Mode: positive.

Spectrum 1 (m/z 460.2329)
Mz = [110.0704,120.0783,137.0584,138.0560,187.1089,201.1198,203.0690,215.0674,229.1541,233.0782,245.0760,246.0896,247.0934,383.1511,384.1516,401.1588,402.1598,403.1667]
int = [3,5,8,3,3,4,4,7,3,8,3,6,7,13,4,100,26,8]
label = ["","","C8H9O2+","","","","","C13H11O3+","","C13H13O4+","","C17H12NO+","C14H15O4+","","","C22H25O7+ (C3H9N lost)","",""]
-> Best ion formula, uncertain: C25H34NO7+. The call may need more than this one scan. Confidence 0.51. It comes off at 3.3 min.

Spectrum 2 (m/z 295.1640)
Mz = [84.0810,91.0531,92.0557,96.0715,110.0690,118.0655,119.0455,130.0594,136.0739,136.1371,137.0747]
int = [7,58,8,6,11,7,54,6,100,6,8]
label = ["C5H10N+","C7H7+","","","","C8H8N+ (C7H15NO4 lost)","C3H7N2O3+ (C12H16O lost)","","C8H10NO+ (C7H13NO3 lost)","",""]
-> Tentatively H-Leu-Tyr-OH, CC(C)CC(N)C(=O)NC(Cc1ccc(O)cc1)C(=O)O or a related isomer (C15H22N2O4, [M+H]+). The call may need more than this one scan. Confidence 0.62. It comes off at 2.2 min.
Structure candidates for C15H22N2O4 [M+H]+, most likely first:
- H-Leu-Tyr-OH, CC(C)CC(N)C(=O)NC(Cc1ccc(O)cc1)C(=O)O, p=0.33
- Ile-Tyr, CCC(C)C(N)C(=O)NC(Cc1ccc(O)cc1)C(=O)O, p=0.05
- not listed, p=0.62

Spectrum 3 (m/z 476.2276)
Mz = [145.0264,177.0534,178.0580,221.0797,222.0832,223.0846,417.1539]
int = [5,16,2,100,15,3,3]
label = ["C9H5O2+","C10H9O3+","","C12H13O4+","","",""]
-> Best ion formula, uncertain: C25H34NO8+. Confidence 0.62. It comes off at 3.0 min.

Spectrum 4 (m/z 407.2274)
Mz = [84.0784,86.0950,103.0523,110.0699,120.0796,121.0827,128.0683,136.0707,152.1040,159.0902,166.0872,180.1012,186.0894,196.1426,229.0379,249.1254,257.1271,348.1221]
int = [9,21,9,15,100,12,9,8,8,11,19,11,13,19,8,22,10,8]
label = ["","C5H12N+","C8H7+","C5H8N3+","C8H10N+","","","C3H10N3O3+","","C10H11N2+","","C10H14NO2+","C12H12NO+","C10H18N3O+","","C18H17O+ (C2H14N4O4 lost)","C15H17N2O2+ (C5H14N2O3 lost)",""]
-> Best ion formula, uncertain: C20H31N4O5+. Another ion of the same compound would help confirm this. Confidence 0.78. It comes off at 3.3 min.

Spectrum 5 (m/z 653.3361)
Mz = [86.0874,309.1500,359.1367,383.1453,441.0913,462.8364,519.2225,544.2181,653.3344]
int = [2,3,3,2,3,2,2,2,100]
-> Best ion formula, uncertain: C28H54NaO15+. Another ion of the same compound would help confirm this. It comes off at 3.3 min.

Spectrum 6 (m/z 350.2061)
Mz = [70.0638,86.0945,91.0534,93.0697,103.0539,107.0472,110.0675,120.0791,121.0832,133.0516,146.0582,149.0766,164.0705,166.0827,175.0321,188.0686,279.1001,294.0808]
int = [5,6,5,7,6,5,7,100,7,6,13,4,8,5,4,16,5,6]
label = ["C4H8N+","C5H12N+","C7H7+","C7H9+","C8H7+","C7H7O+","","C8H10N+","","","C9H8NO+","","C9H10NO2+ (C9H18N2O2 lost)","","","C11H10NO2+ (C7H18N2O2 lost)","",""]
-> Tentatively Ala-Phe-Leu, CC(C)CC(NC(=O)C(Cc1ccccc1)NC(=O)C(C)N)C(=O)O or a related isomer (C18H27N3O4, [M+H]+). Confidence 0.51. It comes off at 3.3 min.

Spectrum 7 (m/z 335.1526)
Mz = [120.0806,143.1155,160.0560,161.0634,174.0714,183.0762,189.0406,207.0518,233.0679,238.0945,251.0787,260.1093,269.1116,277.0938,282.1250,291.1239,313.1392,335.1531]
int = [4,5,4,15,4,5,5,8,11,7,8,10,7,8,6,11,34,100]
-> Reads as metal adduct ion. Confidence 0.70. It comes off at 3.4 min.

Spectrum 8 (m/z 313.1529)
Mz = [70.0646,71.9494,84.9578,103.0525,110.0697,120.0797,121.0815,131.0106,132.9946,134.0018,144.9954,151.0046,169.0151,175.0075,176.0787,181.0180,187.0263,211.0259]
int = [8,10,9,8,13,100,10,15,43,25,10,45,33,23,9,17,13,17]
label = ["C4H8N+","","","C8H7+","","C8H10N+ (C10H11NO3 lost)","","","","","","","","","","","",""]
-> Likely Phe-Phe, NC(Cc1ccccc1)C(=O)NC(Cc1ccccc1)C(=O)O or a close isomer (C18H20N2O3, [M+H]+). A better scan would help confirm this. Confidence 0.83. It comes off at 3.2 min.
Structure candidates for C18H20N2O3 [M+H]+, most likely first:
- Phe-Phe, NC(Cc1ccccc1)C(=O)NC(Cc1ccccc1)C(=O)O, p=0.83
- not listed, p=0.17

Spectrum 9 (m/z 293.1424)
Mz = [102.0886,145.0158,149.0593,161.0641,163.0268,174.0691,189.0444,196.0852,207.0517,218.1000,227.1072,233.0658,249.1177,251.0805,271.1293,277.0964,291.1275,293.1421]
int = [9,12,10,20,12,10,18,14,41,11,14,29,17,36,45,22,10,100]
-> Probably not a sample metabolite as such: calcium adduct ion, CaC15H25O3+. Confidence 0.55. It comes off at 3.3 min.

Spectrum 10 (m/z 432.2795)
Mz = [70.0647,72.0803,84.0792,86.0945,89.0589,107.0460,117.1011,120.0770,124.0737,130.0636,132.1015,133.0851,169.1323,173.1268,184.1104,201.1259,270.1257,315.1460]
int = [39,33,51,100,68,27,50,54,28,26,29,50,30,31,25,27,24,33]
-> Ion formula C18H42NO10+; adduct and structure open. A better scan would help confirm this. It comes off at 3.0 min.

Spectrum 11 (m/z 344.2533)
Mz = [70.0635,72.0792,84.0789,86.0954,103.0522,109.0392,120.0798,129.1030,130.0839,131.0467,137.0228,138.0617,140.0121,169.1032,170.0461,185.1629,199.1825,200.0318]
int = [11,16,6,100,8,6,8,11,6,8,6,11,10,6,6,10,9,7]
label = ["C4H8N+","C4H10N+","C5H10N+","C5H12N+","C8H7+","C5H5N2O+","C8H10N+","","C6H12NO2+","","C7H5O3+","","","","","C10H21N2O+ (C7H13NO3 lost)","",""]
-> Best ion formula, uncertain: C17H34N3O4+. A better scan would help confirm this. Confidence 0.86. It comes off at 3.1 min.
Structure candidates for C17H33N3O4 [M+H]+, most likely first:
- Ile-Ile-Val, CCC(C)C(N)C(=O)NC(C(=O)NC(C(=O)O)C(C)C)C(C)CC, p=0.04
- Leu-Ile-Val, CCC(C)C(NC(=O)C(N)CC(C)C)C(=O)NC(C(=O)O)C(C)C, p=0.04
- Leu-Val-Ile, CCC(C)C(NC(=O)C(NC(=O)C(N)CC(C)C)C(C)C)C(=O)O, p=0.03
- not listed, p=0.89

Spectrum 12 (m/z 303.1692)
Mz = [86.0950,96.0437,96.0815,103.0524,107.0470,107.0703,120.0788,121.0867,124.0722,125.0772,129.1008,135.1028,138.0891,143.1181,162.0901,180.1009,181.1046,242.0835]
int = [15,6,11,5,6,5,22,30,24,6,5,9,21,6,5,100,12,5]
label = ["C5H12N+","C5H6NO+","","C8H7+","C7H7O+ (C10H16N2O2 lost)","C4H11O3+ (C13H12N2 lost)","C8H10N+ (C9H13NO3 lost)","","","","C6H13N2O+ (C11H10O2 lost)","","C8H12NO+ (C9H11NO2 lost)","C7H15N2O+ (C10H8O2 lost)","C10H12NO+ (C7H11NO2 lost)","C10H14NO2+ (C7H9NO lost)","",""]
-> Ion formula C17H23N2O3+; adduct and structure open. A better scan would help confirm this. Confidence 0.97. It comes off at 3.1 min.

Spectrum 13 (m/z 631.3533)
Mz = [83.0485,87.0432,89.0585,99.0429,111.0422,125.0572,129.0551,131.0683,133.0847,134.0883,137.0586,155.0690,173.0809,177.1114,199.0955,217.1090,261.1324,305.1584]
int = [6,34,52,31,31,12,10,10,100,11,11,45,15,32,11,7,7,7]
label = ["C5H7O+","C4H7O2+","C4H9O2+","C5H7O2+","C6H7O2+","C7H9O2+","","C6H11O3+","C6H13O3+","","C8H9O2+","C8H11O3+","C8H13O4+","C8H17O4+","C10H15O4+","","C12H21O6+","C14H25O7+"]
-> Ion C28H55O15+, likely [M+H]+ of C28H54O15; structure open. Confidence 0.74. It comes off at 3.4 min.
Structure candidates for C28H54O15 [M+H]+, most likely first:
- OCCOCCOCCOCCOCCOCCOC1COC2C(OCCOCCOCCOCCOCCO)COC12 (in silico), p=0.05
- O=C(O)CCCCC(=O)OCCOCCOCCOCCOCCOCCOCCOCCOCCOCCOCCO, p=0.04
- O=C(CCCCC(=O)OCCOCCOCCOCCOCCOCCO)OCCOCCOCCOCCOCCO (in silico), p=0.03
- not listed, p=0.88

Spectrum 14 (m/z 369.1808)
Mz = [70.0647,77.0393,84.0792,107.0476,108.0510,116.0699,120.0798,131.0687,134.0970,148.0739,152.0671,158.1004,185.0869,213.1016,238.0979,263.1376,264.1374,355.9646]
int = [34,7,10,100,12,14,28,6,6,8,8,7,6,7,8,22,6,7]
label = ["C4H8N+","C6H5+","C5H10N+","C7H7O+","","C5H10NO2+","C8H10N+","C6H11O3+","","C9H10NO+","","","","C13H13N2O+ (C8H12O3 lost)","","C14H19N2O3+ (C7H6O lost)","C18H18NO+ (C3H7NO3 lost)",""]
-> Ion C21H25N2O4+, likely [M+H]+ of C21H24N2O4; structure open. Confidence 0.70. It comes off at 3.1 min.

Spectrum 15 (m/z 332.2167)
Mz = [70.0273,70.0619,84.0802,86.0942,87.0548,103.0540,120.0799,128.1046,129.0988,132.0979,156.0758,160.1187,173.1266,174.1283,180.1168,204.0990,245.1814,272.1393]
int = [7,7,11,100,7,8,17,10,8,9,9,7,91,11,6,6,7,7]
label = ["C3H4NO+","","C5H10N+","","C3H7N2O+","C8H7+","C8H10N+","C7H14NO+","","","C6H10N3O2+ (C9H20O3 lost)","","C8H17N2O2+ (C7H13NO3 lost)","","","C12H14NO2+ (C3H16N2O3 lost)","",""]
-> Best ion formula, uncertain: C15H30N3O5+. A better scan would help confirm this. Confidence 0.76. It comes off at 3.0 min.
Structure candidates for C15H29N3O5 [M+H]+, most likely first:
- Ser-Ile-Ile, CCC(C)C(NC(=O)C(NC(=O)C(N)CO)C(C)CC)C(=O)O, p=0.07
- Ser-Leu-Leu, CC(C)CC(NC(=O)C(CC(C)C)NC(=O)C(N)CO)C(=O)O, p=0.07
- Leu-Ile-Ser, CCC(C)C(NC(=O)C(N)CC(C)C)C(=O)NC(CO)C(=O)O, p=0.04
- Leu-Leu-Ser, CC(C)CC(N)C(=O)NC(CC(C)C)C(=O)NC(CO)C(=O)O, p=0.04
- Ile-Ser-Ile, CCC(C)C(N)C(=O)NC(CO)C(=O)NC(C(=O)O)C(C)CC, p=0.03
- not listed, p=0.75

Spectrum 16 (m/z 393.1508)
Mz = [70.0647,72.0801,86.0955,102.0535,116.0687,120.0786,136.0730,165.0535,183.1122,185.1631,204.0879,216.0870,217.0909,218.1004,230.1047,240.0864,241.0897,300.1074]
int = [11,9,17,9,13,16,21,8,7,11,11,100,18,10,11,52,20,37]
label = ["C4H8N+","C4H10N+","C5H12N+","C4H8NO2+","C5H10NO2+","C8H10N+","","C9H9O3+","C9H15N2O2+","","","C10H10N5O+ (C6H11NO5 lost)","","","","","","C14H14N5O3+ (C2H7NO3 lost)"]
-> [M+H]+ of C16H20N6O6; best candidate, uncertain: COC(=O)NC(C(=O)OC)C(O)Cc1c(C)nc2n(C)c3nc[nH]c3c(=O)n12. Confidence 0.52. It comes off at 2.8 min.
Structure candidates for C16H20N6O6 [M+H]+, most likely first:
- COC(=O)NC(C(=O)OC)C(O)Cc1c(C)nc2n(C)c3nc[nH]c3c(=O)n12, p=0.52
- not listed, p=0.48

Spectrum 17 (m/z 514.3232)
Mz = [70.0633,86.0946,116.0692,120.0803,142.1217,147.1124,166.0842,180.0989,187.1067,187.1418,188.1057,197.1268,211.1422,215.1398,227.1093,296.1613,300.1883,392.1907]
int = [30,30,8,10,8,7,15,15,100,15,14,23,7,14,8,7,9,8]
label = ["C4H8N+","C5H12N+","C5H10NO2+","C8H10N+","C8H16NO+","C6H15N2O2+","C9H12NO2+","","C8H15N2O3+","C9H19N2O2+","C12H14NO+","C10H17N2O2+","C11H19N2O2+","","","","C14H26N3O4+",""]
-> Best ion formula, uncertain: C24H44N5O7+. Confidence 0.67. It comes off at 3.3 min.

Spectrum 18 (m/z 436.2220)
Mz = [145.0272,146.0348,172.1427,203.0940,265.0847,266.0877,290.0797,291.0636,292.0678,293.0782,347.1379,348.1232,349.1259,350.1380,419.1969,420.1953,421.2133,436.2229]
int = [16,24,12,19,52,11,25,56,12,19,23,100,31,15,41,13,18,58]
label = ["C9H5O2+","","C8H18N3O+","","C17H13O3+ (C8H17N3O lost)","","C18H12NO3+ (C7H18N2O lost)","C18H11O4+ (C7H19N3 lost)","","C18H13O4+ (C7H17N3 lost)","C21H19N2O3+ (C4H11NO lost)","","","","","","","precursor"]
-> Ion C25H30N3O4+, likely [M+H]+ of C25H29N3O4; structure open. Confidence 0.96. It comes off at 3.1 min.
Structure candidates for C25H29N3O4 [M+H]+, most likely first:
- Cadabicine, O=C1C=Cc2ccc(O)c(c2)Oc2ccc(cc2)C=CC(=O)NCCCNCCCCN1, p=0.28
- O=C1C=Cc2ccc(cc2)Oc2cc(ccc2O)C=CC(=O)NCCCNCCCCN1 (in silico), p=0.08
- not listed, p=0.64

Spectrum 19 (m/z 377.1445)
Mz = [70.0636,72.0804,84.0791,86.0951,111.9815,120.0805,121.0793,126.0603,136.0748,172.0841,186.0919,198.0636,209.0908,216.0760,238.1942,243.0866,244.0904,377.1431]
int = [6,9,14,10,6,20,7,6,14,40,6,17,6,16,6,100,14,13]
label = ["C4H8N+","C4H10N+","C5H10N+","C5H12N+","","C8H10N+","","","C8H10NO+","C10H10N3+","","C11H8N3O+ (C6H13NO5 lost)","C10H13N2O3+ (C7H8N2O3 lost)","","","C12H11N4O2+ (*n1c2nc(=O)[nH]c(=O)c-2nc2cc(C)c(C)cc21)","","precursor"]
-> Likely Riboflavin, Cc1cc2nc3c(=O)[nH]c(=O)nc-3n(CC(O)C(O)C(O)CO)c2cc1C (C17H20N4O6, [M+H]+). Confidence 0.71. It comes off at 2.8 min.
Structure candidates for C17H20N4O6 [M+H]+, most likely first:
- Riboflavin, Cc1cc2nc3c(=O)[nH]c(=O)nc-3n(CC(O)C(O)C(O)CO)c2cc1C, p=0.71
- Cc1cc2nc(-c3nnco3)c(=O)n(CC(O)C(O)C(O)CO)c2cc1C, p=0.08
- Cc1cc2nc3[nH]c(=O)n(CC(O)C(O)C(O)CO)c(=O)c3nc2cc1C, p=0.07
- Cc1cccc2c1nc1c(=O)n(C)c(=O)nc-1n2CC(O)C(O)C(O)CO, p=0.05
- not listed, p=0.09

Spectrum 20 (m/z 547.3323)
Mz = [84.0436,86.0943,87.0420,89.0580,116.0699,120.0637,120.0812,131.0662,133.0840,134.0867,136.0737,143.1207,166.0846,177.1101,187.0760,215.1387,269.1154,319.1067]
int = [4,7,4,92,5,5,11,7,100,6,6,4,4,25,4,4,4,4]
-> By mass alone: 120.0637 C4H10NO3+, 116.0699 C5H10NO2+, 89.0580 C4H9O2+, 86.0943 C5H12N+. Often a marker: 89.0580 (polyethylene glycol unit); isomers are possible. It comes off at 3.3 min.

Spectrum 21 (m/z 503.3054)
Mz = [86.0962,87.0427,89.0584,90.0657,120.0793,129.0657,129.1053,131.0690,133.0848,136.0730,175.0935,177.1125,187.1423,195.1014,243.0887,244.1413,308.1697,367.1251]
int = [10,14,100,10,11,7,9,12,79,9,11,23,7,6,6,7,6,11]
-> By mass alone: 89.0584 C4H9O2+, 87.0427 C4H7O2+, 86.0962 C5H12N+. Often a marker: 89.0584 (polyethylene glycol unit); isomers are possible. It comes off at 3.2 min.

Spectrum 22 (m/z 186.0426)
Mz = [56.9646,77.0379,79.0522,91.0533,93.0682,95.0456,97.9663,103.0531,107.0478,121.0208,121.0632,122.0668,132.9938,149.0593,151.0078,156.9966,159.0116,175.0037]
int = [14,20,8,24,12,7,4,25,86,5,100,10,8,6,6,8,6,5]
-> Ranked ion formulas (unconfirmed): C7H9ClN3O+ (51% of fragment height); C6H9N3O2P+ (46% of fragment height). Top candidate: [M+H]+ of C7H8ClN3O. If C7H9ClN3O+: fragment formulas: 79.0522 C6H7+, 77.0379 C6H5+. It comes off at 2.9 min.

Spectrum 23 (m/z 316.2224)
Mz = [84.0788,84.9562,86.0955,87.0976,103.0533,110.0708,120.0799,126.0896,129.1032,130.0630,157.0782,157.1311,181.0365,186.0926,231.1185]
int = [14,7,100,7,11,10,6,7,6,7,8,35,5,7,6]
label = ["C5H10N+","","C5H12N+","","C8H7+","C5H8N3+","C8H10N+ (C7H20N2O4 lost)","C7H12NO+ (C8H18N2O3 lost)","","C9H8N+ (C6H22N2O4 lost)","","C8H17N2O+ (C7H13NO3 lost)","","",""]
-> Best ion formula, uncertain: C15H30N3O4+. A better scan would help confirm this. Confidence 0.69. It comes off at 3.1 min.

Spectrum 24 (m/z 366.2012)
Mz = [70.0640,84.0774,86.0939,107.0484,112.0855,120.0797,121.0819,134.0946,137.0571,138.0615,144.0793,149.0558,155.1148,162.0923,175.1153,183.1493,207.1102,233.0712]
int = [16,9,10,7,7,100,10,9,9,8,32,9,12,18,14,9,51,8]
label = ["C4H8N+","","","C7H7O+","C5H10N3+","C8H10N+","","C9H12N+","","","C10H10N+","C4H9N2O4+","","","","","C11H15N2O2+ (C7H13NO3 lost)",""]
-> Ion C18H28N3O5+, likely [M+H]+ of C18H27N3O5; structure open. A better scan would help confirm this. Confidence 0.93. It comes off at 3.3 min.
Structure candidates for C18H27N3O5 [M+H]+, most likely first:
- Ser-Phe-Leu, CC(C)CC(NC(=O)C(Cc1ccccc1)NC(=O)C(N)CO)C(=O)O, p=0.20
- Ser-Phe-Ile, CCC(C)C(NC(=O)C(Cc1ccccc1)NC(=O)C(N)CO)C(=O)O, p=0.14
- not listed, p=0.66

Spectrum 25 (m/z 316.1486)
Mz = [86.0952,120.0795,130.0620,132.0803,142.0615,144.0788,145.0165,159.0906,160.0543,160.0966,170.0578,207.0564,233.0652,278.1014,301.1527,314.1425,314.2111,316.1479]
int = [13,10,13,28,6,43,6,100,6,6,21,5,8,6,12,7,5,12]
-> By mass alone: 132.0803 C9H10N+, 86.0952 C5H12N+. It comes off at 3.3 min.

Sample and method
Source: Homo sapiens
Acquired on: maXis
Preparation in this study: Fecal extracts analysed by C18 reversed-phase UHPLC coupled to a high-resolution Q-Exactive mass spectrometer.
Clinical group: ulcerative colitis
Material: feces
Study: IBD Severity Part 2 Human Samples
Tags: Human, IBD, Fecal, Serum
